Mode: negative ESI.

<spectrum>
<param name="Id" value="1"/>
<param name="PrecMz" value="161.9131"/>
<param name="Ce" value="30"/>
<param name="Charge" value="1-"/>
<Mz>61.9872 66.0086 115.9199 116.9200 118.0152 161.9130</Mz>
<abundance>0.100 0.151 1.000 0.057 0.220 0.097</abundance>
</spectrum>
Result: Likely inorganic or metal-containing ion. Confidence 0.80. Elutes at 638 s.

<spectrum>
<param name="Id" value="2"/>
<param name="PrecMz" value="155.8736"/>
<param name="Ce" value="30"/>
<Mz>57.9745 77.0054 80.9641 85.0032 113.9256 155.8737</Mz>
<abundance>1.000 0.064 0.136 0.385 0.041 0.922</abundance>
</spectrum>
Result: Likely inorganic or metal-containing ion. This scan alone may not settle the call. Confidence 0.65. Elutes at 638 s.

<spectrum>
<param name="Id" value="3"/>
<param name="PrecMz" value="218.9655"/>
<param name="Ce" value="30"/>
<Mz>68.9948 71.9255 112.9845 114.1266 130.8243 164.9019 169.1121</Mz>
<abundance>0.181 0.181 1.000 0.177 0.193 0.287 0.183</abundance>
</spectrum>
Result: Likely inorganic or metal-containing ion. Confidence 0.80. Elutes at 639 s.

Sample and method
Source: Homo sapiens
Instrument: Thermo Q Exactive Orbitrap
Preparation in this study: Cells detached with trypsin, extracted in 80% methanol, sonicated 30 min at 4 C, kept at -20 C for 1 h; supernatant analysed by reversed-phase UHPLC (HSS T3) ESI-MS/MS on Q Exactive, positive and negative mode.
Strain: T24 bladder cancer cell line
Treatment: normoxia (control)
Time: 24 h
Material: cultured cells
Method: negative mode, reversed phase
Data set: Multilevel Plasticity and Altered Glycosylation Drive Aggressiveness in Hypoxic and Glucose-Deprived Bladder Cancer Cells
